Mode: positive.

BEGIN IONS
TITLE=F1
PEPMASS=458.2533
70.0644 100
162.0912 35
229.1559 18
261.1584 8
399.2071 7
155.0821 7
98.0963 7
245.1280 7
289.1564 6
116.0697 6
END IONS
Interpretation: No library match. Formula: undetermined. Low-mass fragments fit 155.0821 C7H11N2O2+, 98.0963 C6H12N+. RT 638 s.

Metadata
Organism or sample type: Pseudomonas aeruginosa
Acquired on: timsTOF Pro
Method: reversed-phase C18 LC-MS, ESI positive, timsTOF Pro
Strain: isolate MHH16563
Material: bacterial cell pellet
Extract: methanol
Medium: LB medium
Time: grown to OD600 about 2
Title: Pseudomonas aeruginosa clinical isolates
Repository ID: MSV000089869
